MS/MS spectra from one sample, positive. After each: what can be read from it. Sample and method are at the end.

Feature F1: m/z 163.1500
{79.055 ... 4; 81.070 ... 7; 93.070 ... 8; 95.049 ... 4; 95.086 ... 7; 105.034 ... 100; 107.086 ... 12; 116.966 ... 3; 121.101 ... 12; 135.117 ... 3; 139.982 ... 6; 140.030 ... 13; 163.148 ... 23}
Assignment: Ion formula probably C12H19+. Much of the strong signal is not assigned to this ion. Elutes at 440 s.

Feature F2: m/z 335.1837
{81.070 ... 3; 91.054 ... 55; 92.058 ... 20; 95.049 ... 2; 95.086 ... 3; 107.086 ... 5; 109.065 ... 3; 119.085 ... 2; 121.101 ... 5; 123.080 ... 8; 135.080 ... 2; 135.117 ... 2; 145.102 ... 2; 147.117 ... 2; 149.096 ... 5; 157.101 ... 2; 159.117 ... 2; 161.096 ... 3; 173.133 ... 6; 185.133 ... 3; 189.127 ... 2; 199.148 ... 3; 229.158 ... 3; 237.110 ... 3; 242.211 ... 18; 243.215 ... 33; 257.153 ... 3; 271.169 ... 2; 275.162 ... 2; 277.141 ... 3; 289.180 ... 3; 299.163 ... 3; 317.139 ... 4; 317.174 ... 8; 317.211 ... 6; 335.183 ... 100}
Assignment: Ion formula probably C17H28NaO5+. A better scan would help confirm this. Elutes at 455 s.

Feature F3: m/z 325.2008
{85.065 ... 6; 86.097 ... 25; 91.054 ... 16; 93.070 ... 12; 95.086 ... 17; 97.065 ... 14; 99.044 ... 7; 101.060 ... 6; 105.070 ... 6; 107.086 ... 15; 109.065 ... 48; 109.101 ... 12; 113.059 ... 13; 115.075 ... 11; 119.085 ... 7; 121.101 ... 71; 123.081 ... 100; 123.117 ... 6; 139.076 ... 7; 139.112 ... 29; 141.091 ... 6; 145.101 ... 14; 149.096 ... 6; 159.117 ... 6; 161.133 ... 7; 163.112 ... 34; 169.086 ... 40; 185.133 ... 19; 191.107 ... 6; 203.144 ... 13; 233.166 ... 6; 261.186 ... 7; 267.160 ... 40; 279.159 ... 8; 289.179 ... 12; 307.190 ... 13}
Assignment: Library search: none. Formula: undetermined. Mass differences fit H2O to 307.190, 2 H2O to 289.179. Low-mass fragments fit 163.112 C11H15O+, 161.133 C12H17+, 159.117 C12H15+, 149.096 C10H13O+, 145.101 C11H13+, 141.091 C8H13O2+, 139.112 C9H15O+, 139.076 C8H11O2+, 123.117 C9H15+, 123.081 C8H11O+, 121.101 C9H13+, 119.085 C9H11+, 115.075 C6H11O2+, 113.059 C6H9O2+, 109.101 C8H13+, 109.065 C7H9O+, 107.086 C8H11+, 105.070 C8H9+, 101.060 C5H9O2+, 99.044 C5H7O2+, 97.065 C6H9O+, 95.086 C7H11+, 93.070 C7H9+, 91.054 C7H7+, 86.097 C5H12N+, 85.065 C5H9O+. Possible markers: 91.054 (benzyl or tropylium), 86.097 (leucine or isoleucine immonium). Elutes at 454 s.

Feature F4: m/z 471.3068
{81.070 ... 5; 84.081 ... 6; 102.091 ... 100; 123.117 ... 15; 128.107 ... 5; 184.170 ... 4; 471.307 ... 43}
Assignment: Ion formula probably C24H43N2O7+. Elutes at 456 s.
Annotated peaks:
- 81.070 C6H9+
- 84.081 C5H10N+
- 102.091 C5H12NO+
- 123.117 C9H15+
- 128.107 C7H14NO+
- 471.307 C24H43N2O7+ precursor

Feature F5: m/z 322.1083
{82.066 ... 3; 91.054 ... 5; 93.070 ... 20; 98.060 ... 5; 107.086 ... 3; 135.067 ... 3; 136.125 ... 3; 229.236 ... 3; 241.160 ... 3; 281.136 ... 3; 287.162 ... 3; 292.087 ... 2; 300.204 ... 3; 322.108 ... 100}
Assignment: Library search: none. Candidate ion formulas, none certain: C19H16NO4+ (score 0.54, explains 55%). Assuming C19H16NO4+: fragments: 98.060 C5H8NO+, 93.070 C7H9+, 91.054 C7H7+, 82.066 C5H8N+. Elutes at 454 s.

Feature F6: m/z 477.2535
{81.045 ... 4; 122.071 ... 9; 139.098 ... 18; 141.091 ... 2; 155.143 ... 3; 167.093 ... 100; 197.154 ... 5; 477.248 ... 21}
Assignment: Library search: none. Candidate ion formulas, none certain: C24H37N4O4S+ (score 0.40, explains 100%). Low-mass fragments fit 167.093 C7H11N4O+, 139.098 C6H11N4+, 122.071 C6H8N3+. Elutes at 450 s.

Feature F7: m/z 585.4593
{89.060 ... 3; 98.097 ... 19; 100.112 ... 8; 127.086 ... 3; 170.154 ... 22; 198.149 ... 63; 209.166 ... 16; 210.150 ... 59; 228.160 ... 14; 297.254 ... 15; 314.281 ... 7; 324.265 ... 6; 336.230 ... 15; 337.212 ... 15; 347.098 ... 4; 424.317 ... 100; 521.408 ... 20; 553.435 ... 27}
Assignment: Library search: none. Candidate ion formulas, none certain: C31H61N4O6+ (score 0.32, explains 87%). Mass differences fit CH4O to 553.435. Low-mass fragments fit 170.154 C10H20NO+, 100.112 C6H14N+, 98.097 C6H12N+. Elutes at 448 s.

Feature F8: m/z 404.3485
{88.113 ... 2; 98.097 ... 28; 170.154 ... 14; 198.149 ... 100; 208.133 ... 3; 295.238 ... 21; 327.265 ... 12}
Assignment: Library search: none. Candidate ion formulas, none certain: C21H46N3O4+ (score 0.83, explains 71%). Assuming C21H46N3O4+: peaks explained: 327.265 C18H35N2O3+, 198.149 C11H20NO2+, 170.154 C10H20NO+, 98.097 C6H12N+. Elutes at 443 s.

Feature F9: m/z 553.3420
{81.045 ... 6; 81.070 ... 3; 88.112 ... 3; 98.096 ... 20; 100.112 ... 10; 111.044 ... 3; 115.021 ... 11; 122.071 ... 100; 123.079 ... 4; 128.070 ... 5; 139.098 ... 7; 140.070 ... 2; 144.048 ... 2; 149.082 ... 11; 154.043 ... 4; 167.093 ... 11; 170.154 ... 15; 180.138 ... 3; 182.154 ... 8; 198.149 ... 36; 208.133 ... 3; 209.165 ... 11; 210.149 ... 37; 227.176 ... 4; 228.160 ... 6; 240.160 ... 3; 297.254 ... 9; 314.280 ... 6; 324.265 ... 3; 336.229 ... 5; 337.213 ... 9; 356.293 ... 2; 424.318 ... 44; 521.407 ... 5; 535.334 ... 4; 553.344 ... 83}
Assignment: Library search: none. Candidate ion formulas, none certain: C28H49N4O5S+ (score 0.61, explains 97%). The first would be C28H48N4O5S as [M+H]+. Assuming C28H49N4O5S+: main product ions: 424.318 C23H42N3O4+, 337.213 C18H29N2O4+, 336.229 C18H30N3O3+, 314.280 C17H36N3O2+, 297.254 C17H33N2O2+, 228.160 C12H22NO3+, 227.176 C12H23N2O2+, 210.149 C12H20NO2+, 209.165 C12H21N2O+, 198.149 C11H20NO2+, 182.154 C11H20NO+, 170.154 C10H20NO+, 167.093 C7H11N4O+, 149.082 C7H9N4+, 139.098 C6H11N4+, 128.070 C6H10NO2+, 122.071 C6H8N3+, 115.021 C5H7OS+, 100.112 C6H14N+, 98.096 C6H12N+, 81.045 C4H5N2+. Elutes at 445 s.

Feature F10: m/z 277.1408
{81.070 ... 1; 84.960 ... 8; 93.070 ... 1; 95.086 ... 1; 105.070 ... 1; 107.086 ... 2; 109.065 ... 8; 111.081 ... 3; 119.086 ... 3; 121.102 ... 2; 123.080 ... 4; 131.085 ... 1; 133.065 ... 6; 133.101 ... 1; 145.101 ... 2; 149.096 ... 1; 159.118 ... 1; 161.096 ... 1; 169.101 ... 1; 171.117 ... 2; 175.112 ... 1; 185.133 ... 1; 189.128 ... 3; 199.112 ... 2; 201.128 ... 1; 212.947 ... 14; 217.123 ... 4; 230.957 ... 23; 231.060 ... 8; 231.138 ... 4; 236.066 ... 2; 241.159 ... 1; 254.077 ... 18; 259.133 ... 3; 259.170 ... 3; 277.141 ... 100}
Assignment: Ion formula probably C14H22NaO4+. This ion alone may not settle the call. Elutes at 452 s.

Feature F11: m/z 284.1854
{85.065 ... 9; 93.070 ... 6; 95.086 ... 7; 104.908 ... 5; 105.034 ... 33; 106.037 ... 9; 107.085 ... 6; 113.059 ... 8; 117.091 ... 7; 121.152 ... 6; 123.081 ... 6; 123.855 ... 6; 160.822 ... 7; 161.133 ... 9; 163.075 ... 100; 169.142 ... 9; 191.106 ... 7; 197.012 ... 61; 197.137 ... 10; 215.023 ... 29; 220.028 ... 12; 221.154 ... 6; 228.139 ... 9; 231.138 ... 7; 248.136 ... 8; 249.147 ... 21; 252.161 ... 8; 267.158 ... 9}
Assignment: Likely formula C15H22O4 ([M+NH4]+, ion C15H26NO4+). Elutes at 452 s.

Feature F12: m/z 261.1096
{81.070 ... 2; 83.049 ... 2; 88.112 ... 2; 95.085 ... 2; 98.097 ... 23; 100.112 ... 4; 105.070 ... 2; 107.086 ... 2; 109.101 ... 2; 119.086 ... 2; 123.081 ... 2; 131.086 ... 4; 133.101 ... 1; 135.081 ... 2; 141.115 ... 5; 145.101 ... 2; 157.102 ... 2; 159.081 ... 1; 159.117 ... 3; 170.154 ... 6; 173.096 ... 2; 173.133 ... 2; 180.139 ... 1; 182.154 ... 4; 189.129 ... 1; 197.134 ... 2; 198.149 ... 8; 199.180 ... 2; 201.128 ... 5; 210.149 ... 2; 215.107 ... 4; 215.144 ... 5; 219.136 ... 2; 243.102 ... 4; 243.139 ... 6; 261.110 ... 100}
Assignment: Ion formula probably C13H18NaO4+. A better scan would help confirm this. Elutes at 445 s.

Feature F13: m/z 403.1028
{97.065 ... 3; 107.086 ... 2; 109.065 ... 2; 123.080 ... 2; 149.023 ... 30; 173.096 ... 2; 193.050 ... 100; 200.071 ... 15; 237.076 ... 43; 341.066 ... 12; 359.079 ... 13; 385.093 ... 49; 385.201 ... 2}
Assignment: Tentatively O=C(O)c1ccc(C(=O)OCCOC(=O)c2ccc(C(=O)OCCO)cc2)cc1 (C20H18O9, [M+H]+). Elutes at 457 s.
Candidates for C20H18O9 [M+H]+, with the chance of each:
- O=C(O)c1ccc(C(=O)OCCOC(=O)c2ccc(C(=O)OCCO)cc2)cc1 0.54
- O=C(O)c1ccc(C(=O)OCCOCCOC(=O)c2ccc(C(=O)O)cc2)cc1 0.03
- other 0.43
Annotated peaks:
- 149.023 C8H5O3+
- 193.050 C10H9O4+
- 237.076 C12H13O5+ loss of C8H6O4
- 341.066 C18H13O7+ loss of C2H6O2
- 385.093 C20H17O8+ loss of H2O

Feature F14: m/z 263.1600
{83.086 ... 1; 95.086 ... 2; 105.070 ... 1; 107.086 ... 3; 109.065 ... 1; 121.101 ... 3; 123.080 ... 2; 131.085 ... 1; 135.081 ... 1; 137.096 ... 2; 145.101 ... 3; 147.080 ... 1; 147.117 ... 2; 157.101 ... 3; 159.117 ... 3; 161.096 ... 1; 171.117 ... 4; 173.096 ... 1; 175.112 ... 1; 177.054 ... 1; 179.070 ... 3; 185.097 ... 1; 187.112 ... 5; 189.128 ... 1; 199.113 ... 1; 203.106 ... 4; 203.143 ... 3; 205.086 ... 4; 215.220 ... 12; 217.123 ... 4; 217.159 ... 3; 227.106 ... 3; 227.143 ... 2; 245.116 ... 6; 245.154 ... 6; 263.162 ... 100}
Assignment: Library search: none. Formula: undetermined. Low-mass fragments fit 171.117 C13H15+, 137.096 C9H13O+, 109.065 C7H9O+, 107.086 C8H11+, 95.086 C7H11+, 83.086 C6H11+. Elutes at 446 s.

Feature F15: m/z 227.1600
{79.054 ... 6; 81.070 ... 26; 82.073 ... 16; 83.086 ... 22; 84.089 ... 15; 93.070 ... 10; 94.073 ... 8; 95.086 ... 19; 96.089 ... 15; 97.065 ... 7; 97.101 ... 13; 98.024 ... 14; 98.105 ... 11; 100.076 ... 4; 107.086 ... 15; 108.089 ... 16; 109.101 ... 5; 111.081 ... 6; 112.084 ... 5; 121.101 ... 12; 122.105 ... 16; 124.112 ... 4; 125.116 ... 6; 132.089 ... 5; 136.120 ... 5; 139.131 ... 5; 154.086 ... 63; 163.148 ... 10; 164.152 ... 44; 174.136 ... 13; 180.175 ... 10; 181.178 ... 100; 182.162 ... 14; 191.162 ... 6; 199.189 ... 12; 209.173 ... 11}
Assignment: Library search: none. Formula: undetermined. Elutes at 441 s.

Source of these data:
MS platform: Q-Exactive
Run type: medium control
Material: culture dissolved organic matter
Extract: filtered (DOM)
Dataset: Pseudonitzschia Metabolomes
Keywords: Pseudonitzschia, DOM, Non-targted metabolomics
